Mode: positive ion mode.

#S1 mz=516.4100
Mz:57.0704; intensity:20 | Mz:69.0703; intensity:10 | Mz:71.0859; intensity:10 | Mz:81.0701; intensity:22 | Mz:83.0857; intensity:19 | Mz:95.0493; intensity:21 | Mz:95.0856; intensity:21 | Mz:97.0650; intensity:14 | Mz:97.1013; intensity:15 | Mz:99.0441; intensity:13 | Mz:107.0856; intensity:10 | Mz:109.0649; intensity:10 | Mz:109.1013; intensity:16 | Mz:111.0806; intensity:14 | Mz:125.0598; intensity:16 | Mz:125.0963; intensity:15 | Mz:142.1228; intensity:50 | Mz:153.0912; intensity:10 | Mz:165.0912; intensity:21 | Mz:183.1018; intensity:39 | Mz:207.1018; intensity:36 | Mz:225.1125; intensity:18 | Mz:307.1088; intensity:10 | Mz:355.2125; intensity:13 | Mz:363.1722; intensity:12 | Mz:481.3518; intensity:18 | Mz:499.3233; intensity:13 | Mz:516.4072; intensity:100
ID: By mass alone: 142.1228 C8H16NO+, 125.0598 C7H9O2+, 111.0806 C7H11O+, 109.1013 C8H13+, 109.0649 C7H9O+, 107.0856 C8H11+, 97.1013 C7H13+, 97.0650 C6H9O+, 95.0856 C7H11+, 95.0493 C6H7O+, 83.0857 C6H11+, 81.0701 C6H9+, 71.0859 C5H11+, 69.0703 C5H9+, 57.0704 C4H9+. tR 5.7 min.

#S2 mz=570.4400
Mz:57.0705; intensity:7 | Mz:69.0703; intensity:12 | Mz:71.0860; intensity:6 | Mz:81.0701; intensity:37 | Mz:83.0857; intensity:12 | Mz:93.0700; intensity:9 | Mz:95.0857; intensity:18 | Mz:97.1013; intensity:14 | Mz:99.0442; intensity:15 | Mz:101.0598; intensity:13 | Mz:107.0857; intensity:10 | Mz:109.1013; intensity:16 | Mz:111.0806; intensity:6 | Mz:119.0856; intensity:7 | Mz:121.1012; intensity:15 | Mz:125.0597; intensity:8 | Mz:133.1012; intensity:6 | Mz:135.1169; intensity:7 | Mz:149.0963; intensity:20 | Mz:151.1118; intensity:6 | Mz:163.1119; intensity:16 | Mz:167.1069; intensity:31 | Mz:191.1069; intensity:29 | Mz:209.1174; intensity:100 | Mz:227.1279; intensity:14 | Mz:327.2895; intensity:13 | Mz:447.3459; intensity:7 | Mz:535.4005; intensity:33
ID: By mass alone: 163.1119 C11H15O+, 135.1169 C10H15+, 119.0856 C9H11+, 111.0806 C7H11O+, 109.1013 C8H13+, 107.0857 C8H11+, 101.0598 C5H9O2+, 99.0442 C5H7O2+, 97.1013 C7H13+, 95.0857 C7H11+, 93.0700 C7H9+, 83.0857 C6H11+, 81.0701 C6H9+, 71.0860 C5H11+, 69.0703 C5H9+, 57.0705 C4H9+. tR 5.7 min.

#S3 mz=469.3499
Mz:55.0184; intensity:6; ann:C3H3O+ | Mz:55.0548; intensity:6; ann:C4H7+ | Mz:57.0704; intensity:23; ann:C4H9+ | Mz:67.0547; intensity:9; ann:C5H7+ | Mz:69.0703; intensity:16; ann:C5H9+ | Mz:71.0859; intensity:21; ann:C5H11+ | Mz:81.0701; intensity:28; ann:C6H9+ | Mz:83.0858; intensity:16; ann:C6H11+ | Mz:85.1014; intensity:11; ann:C6H13+ | Mz:93.0700; intensity:11; ann:C7H9+ | Mz:95.0856; intensity:32; ann:C7H11+ | Mz:97.0649; intensity:100; ann:C6H9O+ | Mz:97.1013; intensity:15; ann:C7H13+ | Mz:107.0857; intensity:10; ann:C8H11+ | Mz:109.0649; intensity:6; ann:C7H9O+ | Mz:109.1013; intensity:19; ann:C8H13+ | Mz:111.0805; intensity:14; ann:C7H11O+ | Mz:121.1012; intensity:10 | Mz:123.1169; intensity:10; ann:C9H15+ | Mz:125.0600; intensity:7; ann:C7H9O2+ | Mz:125.0963; intensity:7 | Mz:133.1014; intensity:6 | Mz:135.1169; intensity:9; ann:C10H15+ | Mz:137.1323; intensity:7; ann:C10H17+ | Mz:139.0755; intensity:24; ann:C8H11O2+ | Mz:188.0710; intensity:12 | Mz:313.2733; intensity:70; ann:C19H37O3+ | Mz:447.3469; intensity:6
ID: Best ion formula, uncertain: C27H49O6+. This scan alone may not settle the call. Estimated probability 0.69. tR 5.7 min.

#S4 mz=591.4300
Mz:55.0548; intensity:7; ann:C4H7+ | Mz:59.0496; intensity:9; ann:C3H7O+ | Mz:67.0546; intensity:12; ann:C5H7+ | Mz:69.0703; intensity:9; ann:C5H9+ | Mz:71.0859; intensity:10; ann:C5H11+ | Mz:81.0701; intensity:36; ann:C6H9+ | Mz:83.0858; intensity:10; ann:C6H11+ | Mz:93.0701; intensity:9; ann:C7H9+ | Mz:95.0856; intensity:21; ann:C7H11+ | Mz:97.1013; intensity:11; ann:C7H13+ | Mz:107.0856; intensity:10; ann:C8H11+ | Mz:109.1012; intensity:15; ann:C8H13+ | Mz:119.0858; intensity:7; ann:C9H11+ | Mz:121.1013; intensity:10 | Mz:123.1171; intensity:7; ann:C9H15+ | Mz:125.0961; intensity:9 | Mz:133.1011; intensity:7 | Mz:135.1165; intensity:8; ann:C10H15+ | Mz:145.1010; intensity:8; ann:C11H13+ | Mz:147.1169; intensity:6; ann:C11H15+ | Mz:149.0961; intensity:7 | Mz:301.1542; intensity:19 | Mz:313.2740; intensity:7; ann:C19H37O3+ | Mz:411.3624; intensity:100; ann:C29H47O+ | Mz:412.3640; intensity:11 | Mz:428.3889; intensity:14 | Mz:429.3884; intensity:10 | Mz:447.3459; intensity:7; ann:C28H47O4+
ID: C35H59O7+; most likely C35H58O7 as [M+H]+. No structure assigned. Estimated probability 0.74. tR 5.7 min.
Candidates for C35H58O7 [M+H]+, with the chance of each: CCC(CCC(C)C1CCC2C3C(=O)C=C4CC(OC5OC(CO)C(O)C(O)C5O)CCC4(C)C3CCC12C)C(C)C, p=0.26; something else, p=0.74

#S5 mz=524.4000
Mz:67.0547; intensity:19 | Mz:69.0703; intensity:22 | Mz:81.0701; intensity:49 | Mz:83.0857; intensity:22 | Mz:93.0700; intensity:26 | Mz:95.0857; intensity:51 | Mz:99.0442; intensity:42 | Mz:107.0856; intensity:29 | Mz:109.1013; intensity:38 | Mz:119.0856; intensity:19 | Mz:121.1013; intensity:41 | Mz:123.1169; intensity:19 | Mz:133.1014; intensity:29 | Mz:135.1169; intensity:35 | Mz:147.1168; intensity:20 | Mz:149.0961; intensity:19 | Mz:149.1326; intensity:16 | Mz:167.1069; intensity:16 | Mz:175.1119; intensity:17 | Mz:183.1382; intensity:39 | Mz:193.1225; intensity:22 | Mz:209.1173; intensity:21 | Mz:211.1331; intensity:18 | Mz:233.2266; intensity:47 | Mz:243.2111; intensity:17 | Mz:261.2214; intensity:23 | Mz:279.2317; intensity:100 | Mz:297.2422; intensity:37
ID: By mass alone: 149.1326 C11H17+, 147.1168 C11H15+, 135.1169 C10H15+, 123.1169 C9H15+, 119.0856 C9H11+, 109.1013 C8H13+, 107.0856 C8H11+, 99.0442 C5H7O2+, 95.0857 C7H11+, 93.0700 C7H9+, 83.0857 C6H11+, 81.0701 C6H9+, 69.0703 C5H9+, 67.0547 C5H7+. tR 5.6 min.

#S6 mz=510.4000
Mz:57.0704; intensity:44; ann:C4H9+ | Mz:69.0703; intensity:8; ann:C5H9+ | Mz:71.0859; intensity:41; ann:C5H11+ | Mz:73.0287; intensity:76; ann:C3H5O2+ | Mz:81.0701; intensity:15; ann:C6H9+ | Mz:83.0857; intensity:8; ann:C6H11+ | Mz:85.0285; intensity:6; ann:C4H5O2+ | Mz:85.1013; intensity:27; ann:C6H13+ | Mz:87.0442; intensity:9; ann:C4H7O2+ | Mz:89.0598; intensity:100; ann:C4H9O2+ | Mz:93.0700; intensity:8; ann:C7H9+ | Mz:95.0856; intensity:12; ann:C7H11+ | Mz:97.1013; intensity:7; ann:C7H13+ | Mz:99.0442; intensity:12; ann:C5H7O2+ | Mz:107.0856; intensity:10; ann:C8H11+ | Mz:109.1014; intensity:10; ann:C8H13+ | Mz:121.1013; intensity:7 | Mz:133.0860; intensity:61 | Mz:133.1007; intensity:8 | Mz:135.1169; intensity:6; ann:C10H15+ | Mz:149.0965; intensity:6 | Mz:175.1115; intensity:6; ann:C12H15O+ | Mz:177.1125; intensity:21; ann:C8H17O4+ | Mz:193.1225; intensity:21; ann:C12H17O2+ | Mz:211.1328; intensity:6; ann:C12H19O3+ | Mz:283.1748; intensity:43; ann:C12H27O7+ | Mz:447.3466; intensity:8 | Mz:465.3789; intensity:8; ann:C25H53O7+
ID: C26H56NO8+; most likely C26H52O8 as [M+NH4]+. No structure assigned. Estimated probability 0.90. tR 5.7 min.
Candidates for C26H52O8 [M+NH4]+, with the chance of each: CCCCCCCCCCCCCC(=O)OCCOCCOCCOCCOCCOCCO, p=0.35; CCCCCCCCCCCCCOCCOCCOCCOCCOCCOCCC(=O)O, p=0.06; something else, p=0.59

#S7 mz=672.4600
Mz:59.0497; intensity:22; ann:C3H7O+ | Mz:67.0547; intensity:15; ann:C5H7+ | Mz:69.0702; intensity:19; ann:C5H9+ | Mz:81.0701; intensity:40; ann:C6H9+ | Mz:83.0857; intensity:25; ann:C6H11+ | Mz:87.0442; intensity:100; ann:C4H7O2+ | Mz:89.0598; intensity:44 | Mz:93.0701; intensity:27; ann:C7H9+ | Mz:95.0856; intensity:56; ann:C7H11+ | Mz:97.0648; intensity:16; ann:C6H9O+ | Mz:97.1014; intensity:25; ann:C7H13+ | Mz:99.0442; intensity:18; ann:C5H7O2+ | Mz:107.0856; intensity:30; ann:C8H11+ | Mz:109.0647; intensity:17; ann:C7H9O+ | Mz:109.1013; intensity:29; ann:C8H13+ | Mz:111.0805; intensity:20; ann:C7H11O+ | Mz:119.0857; intensity:19; ann:C9H11+ | Mz:121.1012; intensity:27 | Mz:123.0805; intensity:23 | Mz:125.0961; intensity:37 | Mz:133.0861; intensity:29 | Mz:133.1012; intensity:17 | Mz:135.1169; intensity:15; ann:C10H15+ | Mz:147.1167; intensity:15; ann:C11H15+ | Mz:149.0964; intensity:23 | Mz:153.0912; intensity:17; ann:C9H13O2+ | Mz:167.1068; intensity:19; ann:C10H15O2+ | Mz:227.1272; intensity:16; ann:C12H19O4+
ID: Likely the lipid PE 29:0 (C34H68NO8P, [M+Na]+). Another ion of the same compound would help confirm this. Estimated probability 0.75. tR 5.6 min.

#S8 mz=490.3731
Mz:57.0704; intensity:44; ann:C4H9+ | Mz:67.0546; intensity:26; ann:C5H7+ | Mz:69.0703; intensity:42; ann:C5H9+ | Mz:71.0859; intensity:42; ann:C5H11+ | Mz:81.0701; intensity:57; ann:C6H9+ | Mz:83.0857; intensity:53; ann:C6H11+ | Mz:85.1013; intensity:25; ann:C6H13+ | Mz:93.0700; intensity:22; ann:C7H9+ | Mz:95.0856; intensity:68; ann:C7H11+ | Mz:97.0649; intensity:46; ann:C6H9O+ | Mz:97.1013; intensity:53; ann:C7H13+ | Mz:107.0857; intensity:30; ann:C8H11+ | Mz:109.1013; intensity:43; ann:C8H13+ | Mz:111.0806; intensity:23; ann:C7H11O+ | Mz:115.0755; intensity:21; ann:C6H11O2+ | Mz:121.1014; intensity:22 | Mz:123.1170; intensity:20; ann:C9H15+ | Mz:125.0597; intensity:23; ann:C7H9O2+ | Mz:125.0962; intensity:64 | Mz:175.0969; intensity:20; ann:C8H15O4+ | Mz:189.1123; intensity:49; ann:C9H17O4+ | Mz:213.1121; intensity:40; ann:C11H17O4+ | Mz:227.1281; intensity:86; ann:C12H19O4+ | Mz:245.1380; intensity:46; ann:C12H21O5+ | Mz:285.2425; intensity:55; ann:C17H33O3+ | Mz:299.2578; intensity:32; ann:C18H35O3+ | Mz:313.2731; intensity:49; ann:C19H37O3+ | Mz:455.3375; intensity:100; ann:C26H47O6+
ID: Tentatively CCCCCCCCCCCC(=O)OC(CO)COC(=O)CCCCCCCC(=O)OCC or a related isomer (C26H48O7, [M+NH4]+). Class: Glycerolipids. Estimated probability 0.52. tR 5.7 min.

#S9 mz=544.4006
Mz:67.0546; intensity:6; ann:C5H7+ | Mz:69.0703; intensity:7; ann:C5H9+ | Mz:81.0701; intensity:17; ann:C6H9+ | Mz:83.0857; intensity:7; ann:C6H11+ | Mz:93.0700; intensity:7; ann:C7H9+ | Mz:95.0856; intensity:15; ann:C7H11+ | Mz:97.0649; intensity:6; ann:C6H9O+ | Mz:97.1013; intensity:6; ann:C7H13+ | Mz:99.0441; intensity:6; ann:C5H7O2+ | Mz:107.0856; intensity:9; ann:C8H11+ | Mz:109.0649; intensity:5; ann:C7H9O+ | Mz:109.1013; intensity:13; ann:C8H13+ | Mz:119.0855; intensity:5; ann:C9H11+ | Mz:121.1012; intensity:9 | Mz:123.0805; intensity:5 | Mz:123.1167; intensity:5; ann:C9H15+ | Mz:125.0962; intensity:5 | Mz:133.1013; intensity:7 | Mz:135.1169; intensity:8; ann:C10H15+ | Mz:147.1170; intensity:5; ann:C11H15+ | Mz:149.0962; intensity:5 | Mz:161.1326; intensity:6; ann:C12H17+ | Mz:170.1176; intensity:7; ann:C9H16NO2+ | Mz:209.1175; intensity:11; ann:C12H17O3+ | Mz:374.3061; intensity:6; ann:C24H40NO2+ | Mz:500.4103; intensity:38; ann:C30H55NNaO3+ | Mz:527.3730; intensity:5; ann:C31H52NaO5+ | Mz:544.4001; intensity:100; ann:C31H55NNaO5+ precursor
ID: Best ion formula, uncertain: C31H55NNaO5+. Another ion of the same compound would help confirm this. Estimated probability 0.63. tR 5.7 min.

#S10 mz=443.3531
Mz:57.0704; intensity:10; ann:C4H9+ | Mz:69.0702; intensity:11; ann:C5H9+ | Mz:71.0859; intensity:8; ann:C5H11+ | Mz:81.0701; intensity:19; ann:C6H9+ | Mz:83.0857; intensity:11; ann:C6H11+ | Mz:95.0856; intensity:17; ann:C7H11+ | Mz:97.1012; intensity:12; ann:C7H13+ | Mz:107.0856; intensity:10; ann:C8H11+ | Mz:109.1012; intensity:13; ann:C8H13+ | Mz:111.1169; intensity:7; ann:C8H15+ | Mz:119.0855; intensity:6; ann:C9H11+ | Mz:121.1012; intensity:8 | Mz:123.1168; intensity:7; ann:C9H15+ | Mz:127.0754; intensity:7; ann:C7H11O2+ | Mz:133.1012; intensity:12 | Mz:135.1168; intensity:6; ann:C10H15+ | Mz:147.1168; intensity:8; ann:C11H15+ | Mz:159.0918; intensity:9 | Mz:173.0962; intensity:13; ann:C12H13O+ | Mz:183.1168; intensity:8; ann:C14H15+ | Mz:188.0707; intensity:22 | Mz:205.0974; intensity:7 | Mz:267.1743; intensity:6 | Mz:285.1846; intensity:6; ann:C19H25O2+ | Mz:299.2576; intensity:16; ann:C18H35O3+ | Mz:407.3312; intensity:18; ann:C29H43O+ | Mz:425.3418; intensity:23; ann:C29H45O2+ | Mz:443.3524; intensity:100; ann:C29H47O3+ precursor
ID: C29H47O3+; most likely C29H46O3 as [M+H]+. No structure assigned. Estimated probability 0.78. tR 5.6 min.

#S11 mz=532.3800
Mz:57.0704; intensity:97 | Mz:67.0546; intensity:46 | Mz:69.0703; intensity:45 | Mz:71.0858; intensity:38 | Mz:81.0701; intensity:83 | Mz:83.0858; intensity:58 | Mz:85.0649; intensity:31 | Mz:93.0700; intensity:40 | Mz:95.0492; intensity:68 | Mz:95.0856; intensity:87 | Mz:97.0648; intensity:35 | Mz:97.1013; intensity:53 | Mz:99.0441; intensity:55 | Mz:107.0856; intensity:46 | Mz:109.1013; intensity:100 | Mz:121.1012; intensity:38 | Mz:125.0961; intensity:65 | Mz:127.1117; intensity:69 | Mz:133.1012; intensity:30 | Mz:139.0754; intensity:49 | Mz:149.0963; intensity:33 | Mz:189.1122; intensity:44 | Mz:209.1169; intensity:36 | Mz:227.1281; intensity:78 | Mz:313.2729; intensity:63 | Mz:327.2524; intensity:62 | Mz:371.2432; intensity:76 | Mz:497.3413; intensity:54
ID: Best ion formula, uncertain: C32H52NO5+. The selected precursor is its M+2 isotope peak. Estimated probability 0.57. tR 5.7 min.

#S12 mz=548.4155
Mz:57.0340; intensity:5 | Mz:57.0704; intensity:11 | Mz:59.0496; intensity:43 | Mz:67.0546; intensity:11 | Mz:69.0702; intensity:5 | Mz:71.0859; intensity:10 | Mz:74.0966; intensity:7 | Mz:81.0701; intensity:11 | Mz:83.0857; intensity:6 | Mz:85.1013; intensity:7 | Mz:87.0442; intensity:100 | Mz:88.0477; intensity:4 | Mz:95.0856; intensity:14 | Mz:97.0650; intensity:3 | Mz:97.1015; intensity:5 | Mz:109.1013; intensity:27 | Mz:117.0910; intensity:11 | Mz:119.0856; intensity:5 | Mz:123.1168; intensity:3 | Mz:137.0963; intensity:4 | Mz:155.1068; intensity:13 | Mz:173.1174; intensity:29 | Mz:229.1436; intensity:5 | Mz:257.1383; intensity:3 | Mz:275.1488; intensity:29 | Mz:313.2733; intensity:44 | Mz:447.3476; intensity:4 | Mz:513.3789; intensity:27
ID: Formula candidates: C29H58NO8+ (100% of fragment height). Assuming C29H58NO8+: main product ions: 513.3789 C29H53O7+, 313.2733 C19H37O3+, 275.1488 C13H23O6+, 229.1436 C12H21O4+, 173.1174 C9H17O3+, 155.1068 C9H15O2+, 119.0856 C9H11+, 117.0910 C6H13O2+, 109.1013 C8H13+, 97.1015 C7H13+, 95.0856 C7H11+, 87.0442 C4H7O2+, 85.1013 C6H13+, 83.0857 C6H11+, 81.0701 C6H9+, 71.0859 C5H11+, 69.0702 C5H9+, 67.0546 C5H7+, 59.0496 C3H7O+, 57.0704 C4H9+, 57.0340 C3H5O+. Precursor loses H2O + NH3 to 513.3789. tR 5.7 min.

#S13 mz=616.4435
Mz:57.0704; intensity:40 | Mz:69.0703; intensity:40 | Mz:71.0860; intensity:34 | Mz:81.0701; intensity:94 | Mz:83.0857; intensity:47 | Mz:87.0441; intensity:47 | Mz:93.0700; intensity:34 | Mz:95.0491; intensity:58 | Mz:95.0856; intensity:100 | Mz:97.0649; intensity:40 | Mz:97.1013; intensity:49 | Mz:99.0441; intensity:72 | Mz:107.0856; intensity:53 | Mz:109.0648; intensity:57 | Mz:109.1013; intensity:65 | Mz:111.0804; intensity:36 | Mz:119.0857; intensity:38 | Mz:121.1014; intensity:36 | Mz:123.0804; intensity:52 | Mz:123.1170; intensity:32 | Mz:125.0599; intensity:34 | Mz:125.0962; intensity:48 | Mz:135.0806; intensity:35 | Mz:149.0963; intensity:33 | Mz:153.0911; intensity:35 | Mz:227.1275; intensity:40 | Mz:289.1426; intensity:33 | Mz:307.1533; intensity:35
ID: Formula candidates: C33H62NO9+ (100% of fragment height). By mass alone: 125.0599 C7H9O2+, 123.1170 C9H15+, 119.0857 C9H11+, 109.1013 C8H13+, 107.0856 C8H11+, 97.1013 C7H13+, 97.0649 C6H9O+, 95.0856 C7H11+, 93.0700 C7H9+, 87.0441 C4H7O2+, 83.0857 C6H11+, 81.0701 C6H9+, 71.0860 C5H11+, 69.0703 C5H9+, 57.0704 C4H9+. tR 5.7 min.

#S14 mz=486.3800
Mz:57.0704; intensity:39; ann:C4H9+ | Mz:67.0547; intensity:32; ann:C5H7+ | Mz:69.0703; intensity:42; ann:C5H9+ | Mz:71.0859; intensity:40; ann:C5H11+ | Mz:81.0701; intensity:91; ann:C6H9+ | Mz:83.0857; intensity:53; ann:C6H11+ | Mz:85.1014; intensity:24; ann:C6H13+ | Mz:93.0700; intensity:43; ann:C7H9+ | Mz:95.0492; intensity:27; ann:C6H7O+ | Mz:95.0856; intensity:100; ann:C7H11+ | Mz:97.0648; intensity:36; ann:C6H9O+ | Mz:97.1012; intensity:59; ann:C7H13+ | Mz:109.1013; intensity:65; ann:C8H13+ | Mz:111.1168; intensity:31; ann:C8H15+ | Mz:121.1012; intensity:33 | Mz:123.1168; intensity:39; ann:C9H15+ | Mz:125.0597; intensity:40; ann:C7H9O2+ | Mz:135.0805; intensity:33 | Mz:137.1324; intensity:23; ann:C10H17+ | Mz:149.0962; intensity:26 | Mz:177.0912; intensity:43; ann:C11H13O2+ | Mz:195.1016; intensity:39; ann:C11H15O3+ | Mz:213.1123; intensity:49; ann:C11H17O4+ | Mz:273.2574; intensity:30 | Mz:291.2679; intensity:49; ann:C20H35O+ | Mz:309.2786; intensity:37; ann:C20H37O2+ | Mz:327.2891; intensity:37; ann:C20H39O3+ | Mz:451.3423; intensity:59; ann:C27H47O5+
ID: Best ion formula, uncertain: C27H52NO6+. Estimated probability 0.59. tR 5.7 min.

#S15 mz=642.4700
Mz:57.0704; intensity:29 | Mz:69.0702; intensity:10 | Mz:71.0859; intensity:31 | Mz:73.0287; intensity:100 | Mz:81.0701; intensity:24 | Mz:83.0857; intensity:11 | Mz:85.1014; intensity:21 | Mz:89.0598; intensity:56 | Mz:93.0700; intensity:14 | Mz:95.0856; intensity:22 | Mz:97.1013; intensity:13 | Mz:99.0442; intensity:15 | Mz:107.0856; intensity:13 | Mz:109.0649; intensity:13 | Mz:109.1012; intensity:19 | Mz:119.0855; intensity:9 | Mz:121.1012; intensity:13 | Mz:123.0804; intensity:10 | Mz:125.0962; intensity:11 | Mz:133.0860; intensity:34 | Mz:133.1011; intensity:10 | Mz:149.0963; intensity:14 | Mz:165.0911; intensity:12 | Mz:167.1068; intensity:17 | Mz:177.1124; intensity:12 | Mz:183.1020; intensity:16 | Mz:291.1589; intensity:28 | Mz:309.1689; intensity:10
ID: By mass alone: 119.0855 C9H11+, 109.1012 C8H13+, 109.0649 C7H9O+, 107.0856 C8H11+, 99.0442 C5H7O2+, 97.1013 C7H13+, 95.0856 C7H11+, 93.0700 C7H9+, 89.0598 C4H9O2+, 85.1014 C6H13+, 83.0857 C6H11+, 81.0701 C6H9+, 73.0287 C3H5O2+, 71.0859 C5H11+, 69.0702 C5H9+, 57.0704 C4H9+. tR 5.6 min.

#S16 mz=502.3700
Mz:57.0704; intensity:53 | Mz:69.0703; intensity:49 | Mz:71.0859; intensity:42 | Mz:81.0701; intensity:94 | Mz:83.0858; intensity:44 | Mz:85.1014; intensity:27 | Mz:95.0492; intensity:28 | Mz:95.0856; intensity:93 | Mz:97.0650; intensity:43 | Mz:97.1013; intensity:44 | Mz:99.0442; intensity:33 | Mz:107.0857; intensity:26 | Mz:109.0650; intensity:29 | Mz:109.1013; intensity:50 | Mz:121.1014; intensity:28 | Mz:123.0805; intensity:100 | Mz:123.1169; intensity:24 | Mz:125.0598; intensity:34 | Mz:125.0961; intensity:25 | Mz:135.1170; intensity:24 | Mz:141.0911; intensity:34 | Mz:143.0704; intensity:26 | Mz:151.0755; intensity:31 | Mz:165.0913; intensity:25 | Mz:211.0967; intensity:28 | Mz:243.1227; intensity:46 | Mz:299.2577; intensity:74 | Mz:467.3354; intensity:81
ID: Precursor loses H2O + NH3 to 467.3354. By mass alone: 143.0704 C7H11O3+, 135.1170 C10H15+, 123.1169 C9H15+, 109.1013 C8H13+, 109.0650 C7H9O+, 107.0857 C8H11+, 99.0442 C5H7O2+, 97.1013 C7H13+, 97.0650 C6H9O+, 95.0856 C7H11+, 95.0492 C6H7O+, 85.1014 C6H13+, 83.0858 C6H11+, 81.0701 C6H9+, 71.0859 C5H11+, 69.0703 C5H9+, 57.0704 C4H9+. tR 5.7 min.

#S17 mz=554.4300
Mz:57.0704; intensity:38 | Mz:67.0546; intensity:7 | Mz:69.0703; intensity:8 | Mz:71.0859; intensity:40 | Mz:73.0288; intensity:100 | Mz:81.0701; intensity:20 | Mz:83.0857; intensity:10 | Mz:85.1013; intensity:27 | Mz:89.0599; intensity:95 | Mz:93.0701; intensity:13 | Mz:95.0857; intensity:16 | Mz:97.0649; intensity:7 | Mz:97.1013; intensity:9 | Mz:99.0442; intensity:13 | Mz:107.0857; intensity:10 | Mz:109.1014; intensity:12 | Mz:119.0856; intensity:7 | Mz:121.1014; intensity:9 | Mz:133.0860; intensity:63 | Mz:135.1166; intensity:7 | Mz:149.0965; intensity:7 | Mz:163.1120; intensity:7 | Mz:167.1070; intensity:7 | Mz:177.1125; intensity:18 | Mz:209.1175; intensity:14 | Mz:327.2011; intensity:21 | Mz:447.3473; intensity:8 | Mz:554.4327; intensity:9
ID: By mass alone: 163.1120 C11H15O+, 135.1166 C10H15+, 119.0856 C9H11+, 109.1014 C8H13+, 107.0857 C8H11+, 99.0442 C5H7O2+, 97.1013 C7H13+, 97.0649 C6H9O+, 95.0857 C7H11+, 93.0701 C7H9+, 89.0599 C4H9O2+, 85.1013 C6H13+, 83.0857 C6H11+, 81.0701 C6H9+, 73.0288 C3H5O2+, 71.0859 C5H11+, 69.0703 C5H9+, 67.0546 C5H7+, 57.0704 C4H9+. tR 5.7 min.

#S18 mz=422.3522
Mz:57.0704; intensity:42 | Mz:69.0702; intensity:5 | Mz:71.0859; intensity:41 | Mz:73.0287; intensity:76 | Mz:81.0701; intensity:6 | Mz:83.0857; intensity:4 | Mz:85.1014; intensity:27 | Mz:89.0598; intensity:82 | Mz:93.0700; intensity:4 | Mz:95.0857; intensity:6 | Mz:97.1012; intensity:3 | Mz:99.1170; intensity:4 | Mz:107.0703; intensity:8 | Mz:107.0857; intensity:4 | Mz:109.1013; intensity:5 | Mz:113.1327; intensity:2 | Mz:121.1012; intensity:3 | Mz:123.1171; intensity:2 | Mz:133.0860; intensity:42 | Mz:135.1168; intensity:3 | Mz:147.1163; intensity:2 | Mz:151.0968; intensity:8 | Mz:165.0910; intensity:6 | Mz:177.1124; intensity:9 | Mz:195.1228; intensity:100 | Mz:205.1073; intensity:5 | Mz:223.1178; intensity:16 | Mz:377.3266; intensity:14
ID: By mass alone: 107.0703 C4H11O3+, 95.0857 C7H11+, 89.0598 C4H9O2+, 85.1014 C6H13+, 81.0701 C6H9+, 73.0287 C3H5O2+, 71.0859 C5H11+, 57.0704 C4H9+. tR 5.7 min.

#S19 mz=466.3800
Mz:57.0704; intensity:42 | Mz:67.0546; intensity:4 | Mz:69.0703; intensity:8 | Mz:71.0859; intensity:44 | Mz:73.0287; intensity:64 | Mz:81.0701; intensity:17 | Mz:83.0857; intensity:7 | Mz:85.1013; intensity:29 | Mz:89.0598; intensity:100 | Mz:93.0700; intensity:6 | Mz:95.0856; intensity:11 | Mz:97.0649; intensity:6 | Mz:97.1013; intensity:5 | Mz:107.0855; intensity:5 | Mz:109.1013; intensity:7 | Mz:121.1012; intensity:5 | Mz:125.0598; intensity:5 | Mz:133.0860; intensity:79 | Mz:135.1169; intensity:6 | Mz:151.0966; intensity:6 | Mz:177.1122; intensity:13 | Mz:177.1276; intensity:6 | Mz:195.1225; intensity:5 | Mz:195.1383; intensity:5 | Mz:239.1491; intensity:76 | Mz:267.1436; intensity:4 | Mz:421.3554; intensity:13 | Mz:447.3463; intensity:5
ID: By mass alone: 135.1169 C10H15+, 109.1013 C8H13+, 107.0855 C8H11+, 97.1013 C7H13+, 95.0856 C7H11+, 93.0700 C7H9+, 89.0598 C4H9O2+, 85.1013 C6H13+, 83.0857 C6H11+, 81.0701 C6H9+, 73.0287 C3H5O2+, 71.0859 C5H11+, 69.0703 C5H9+, 57.0704 C4H9+. tR 5.7 min.

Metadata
Species: Homo sapiens
Acquired on: Q Exactive
Sample: method: C18 positive ESI, Q Exactive; clinical group: healthy; extract: ethanol-water (9:1); material: feces
Title: Amerindians UrbanizationGradient
